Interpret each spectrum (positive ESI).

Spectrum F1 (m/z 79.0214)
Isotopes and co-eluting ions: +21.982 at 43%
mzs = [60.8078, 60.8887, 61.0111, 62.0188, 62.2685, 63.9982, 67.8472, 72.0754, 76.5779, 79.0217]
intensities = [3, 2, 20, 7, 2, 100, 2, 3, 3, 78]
ann = ["", "", "C2H5S+ (loss of H2O)", "", "", "", "", "", "", "C2H7OS+ (precursor)"]
Assignment: C2H6OS, seen as [M+H]+; assigned to Dimethyl sulfoxide, C[S+](C)[O-]. Estimated probability 0.90. RT = 9.1 min Collision energy 35.
Possible structures for C2H6OS [M+H]+ (probability): 0.90 Dimethyl sulfoxide, C[S+](C)[O-]; 0.10 other

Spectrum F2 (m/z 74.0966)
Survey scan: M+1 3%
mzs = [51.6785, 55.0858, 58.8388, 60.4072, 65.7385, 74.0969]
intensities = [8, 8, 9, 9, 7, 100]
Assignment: Ion formula probably C4H12N+. A better scan would help confirm this. RT = 9.1 min Collision energy 35.

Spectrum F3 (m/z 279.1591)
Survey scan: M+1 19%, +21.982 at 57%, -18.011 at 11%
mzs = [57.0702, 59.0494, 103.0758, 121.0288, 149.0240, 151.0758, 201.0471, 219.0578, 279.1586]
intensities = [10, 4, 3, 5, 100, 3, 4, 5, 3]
ann = ["C4H9+", "", "", "C7H5O2+", "C8H5O3+", "", "", "", "C16H23O4+ (precursor)"]
Assignment: Likely Dibutyl phthalate, CCCCOC(=O)c1ccccc1C(=O)OCCCC or a close isomer (C16H22O4, [M+H]+). Class: Benzene and substituted derivatives. Estimated probability 0.82. RT = 9.1 min Collision energy 35.
Possible structures for C16H22O4 [M+H]+ (probability): 0.82 Dibutyl phthalate, CCCCOC(=O)c1ccccc1C(=O)OCCCC; 0.06 Diisobutyl phthalate, CC(C)COC(=O)c1ccccc1C(=O)OCC(C)C; 0.12 other

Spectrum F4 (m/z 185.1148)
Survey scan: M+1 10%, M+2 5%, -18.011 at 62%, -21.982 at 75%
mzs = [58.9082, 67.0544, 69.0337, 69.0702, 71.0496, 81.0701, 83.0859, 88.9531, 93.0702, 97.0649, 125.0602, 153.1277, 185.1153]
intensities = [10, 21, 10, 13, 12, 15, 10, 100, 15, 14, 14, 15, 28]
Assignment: Ion formula probably C8H18NaO3+. RT = 9.1 min Collision energy 35.

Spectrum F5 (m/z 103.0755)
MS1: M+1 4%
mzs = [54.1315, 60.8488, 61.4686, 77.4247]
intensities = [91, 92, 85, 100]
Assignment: Ion formula C5H11O2+; adduct and structure open. A better scan would help confirm this. Some main peaks are unassigned, so the spectrum may be mixed. RT = 9.1 min Collision energy 35.

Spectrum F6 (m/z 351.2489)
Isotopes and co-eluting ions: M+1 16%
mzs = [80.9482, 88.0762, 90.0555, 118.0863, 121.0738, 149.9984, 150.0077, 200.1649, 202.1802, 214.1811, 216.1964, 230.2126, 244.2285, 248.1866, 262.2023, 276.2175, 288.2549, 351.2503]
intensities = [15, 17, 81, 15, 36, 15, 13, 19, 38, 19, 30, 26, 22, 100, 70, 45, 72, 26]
ann = ["", "C4H10NO+", "C3H8NO2+", "C5H12NO2+", "", "", "", "C11H22NO2+", "C11H24NO2+", "C12H24NO2+", "C12H26NO2+", "C13H28NO2+", "C14H30NO2+", "C12H26NO4+", "C13H28NO4+ (loss of C3H7NO2)", "C14H30NO4+ (loss of C2H5NO2)", "", "C16H35N2O6+ (precursor)"]
Assignment: Ion formula probably C16H35N2O6+. Estimated probability 0.73. RT = 9.1 min Collision energy 35.

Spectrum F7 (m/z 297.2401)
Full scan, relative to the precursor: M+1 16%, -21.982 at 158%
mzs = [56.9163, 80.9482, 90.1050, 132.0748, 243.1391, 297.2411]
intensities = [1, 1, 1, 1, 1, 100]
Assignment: Ion formula C16H34NaO3+; adduct and structure open. This ion alone may not settle the call. RT = 9.1 min Collision energy 35.

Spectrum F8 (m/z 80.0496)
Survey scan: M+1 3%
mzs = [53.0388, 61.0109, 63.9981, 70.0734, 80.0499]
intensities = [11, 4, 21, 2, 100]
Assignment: Ion formula probably C5H6N+. A better scan would help confirm this. RT = 9.1 min Collision energy 35.

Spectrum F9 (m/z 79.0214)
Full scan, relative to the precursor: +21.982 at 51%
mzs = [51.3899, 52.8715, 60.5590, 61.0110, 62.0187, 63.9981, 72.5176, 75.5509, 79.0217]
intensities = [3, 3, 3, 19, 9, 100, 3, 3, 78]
ann = ["", "", "", "C2H5S+ (loss of H2O)", "", "", "", "", "C2H7OS+ (precursor)"]
Assignment: C2H6OS, seen as [M+H]+; assigned to Dimethyl sulfoxide, C[S+](C)[O-]. Estimated probability 0.90. RT = 9.2 min Collision energy 35.
Possible structures for C2H6OS [M+H]+ (probability): 0.90 Dimethyl sulfoxide, C[S+](C)[O-]; 0.10 other

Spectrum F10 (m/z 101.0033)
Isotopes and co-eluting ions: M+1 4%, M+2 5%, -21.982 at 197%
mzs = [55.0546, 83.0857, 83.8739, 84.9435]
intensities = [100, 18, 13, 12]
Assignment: Ion formula C2H6NaOS+; adduct and structure open. This ion alone may not settle the call. Some main peaks are unassigned, so the spectrum may be mixed. RT = 9.2 min Collision energy 35.

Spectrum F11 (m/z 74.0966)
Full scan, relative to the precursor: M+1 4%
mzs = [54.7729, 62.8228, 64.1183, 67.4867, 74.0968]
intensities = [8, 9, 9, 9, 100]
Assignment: Ion formula probably C4H12N+. A better scan would help confirm this. RT = 9.2 min Collision energy 35.

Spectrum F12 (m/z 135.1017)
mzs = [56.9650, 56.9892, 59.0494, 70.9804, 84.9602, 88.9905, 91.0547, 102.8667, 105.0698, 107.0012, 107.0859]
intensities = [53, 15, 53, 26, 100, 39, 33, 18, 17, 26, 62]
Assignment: Ion formula probably C6H15O3+. Some main peaks are unassigned, so the spectrum may be mixed. The spectrum may be mixed. RT = 9.2 min Collision energy 35.

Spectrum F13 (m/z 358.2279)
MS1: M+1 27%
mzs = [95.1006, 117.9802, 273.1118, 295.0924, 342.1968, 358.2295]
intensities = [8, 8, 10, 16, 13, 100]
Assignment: Ion formula probably C24H28N3+. A better scan would help confirm this. RT = 9.2 min Collision energy 35.

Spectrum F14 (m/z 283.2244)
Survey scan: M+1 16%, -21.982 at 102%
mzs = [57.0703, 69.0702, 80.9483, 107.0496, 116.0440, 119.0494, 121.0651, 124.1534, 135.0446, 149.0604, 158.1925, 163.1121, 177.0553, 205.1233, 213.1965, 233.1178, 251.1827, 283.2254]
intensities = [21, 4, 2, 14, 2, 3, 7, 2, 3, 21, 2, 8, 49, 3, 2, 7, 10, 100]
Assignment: Ion formula C15H32NaO3+; adduct and structure open. This ion alone may not settle the call. RT = 9.2 min Collision energy 35.

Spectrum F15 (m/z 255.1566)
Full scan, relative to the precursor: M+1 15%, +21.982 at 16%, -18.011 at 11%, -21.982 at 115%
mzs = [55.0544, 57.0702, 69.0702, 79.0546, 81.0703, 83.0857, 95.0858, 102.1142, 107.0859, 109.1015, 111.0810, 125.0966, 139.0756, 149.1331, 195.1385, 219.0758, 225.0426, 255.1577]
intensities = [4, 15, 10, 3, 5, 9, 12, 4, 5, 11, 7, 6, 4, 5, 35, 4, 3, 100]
ann = ["C4H7+", "C4H9+", "C5H9+", "C6H7+", "C6H9+", "C6H11+", "C7H11+", "", "C8H11+", "C8H13+", "C7H11O+", "C8H13O+", "C8H11O2+", "C11H17+", "C12H19O2+ (loss of H5NaO2)", "", "", "C12H24NaO4+ (precursor)"]
Assignment: Ion C12H24NaO4+, likely [M+Na]+ of C12H24O4; structure open. A better scan would help confirm this. Estimated probability 0.70. RT = 9.2 min Collision energy 35.

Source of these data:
Sample origin: Vibrio cholerae
Mass spectrometer: Thermo Fusion Orbitrap
Method: rp pos
Strain: N16961 background
Material: bacterial cells
Sample: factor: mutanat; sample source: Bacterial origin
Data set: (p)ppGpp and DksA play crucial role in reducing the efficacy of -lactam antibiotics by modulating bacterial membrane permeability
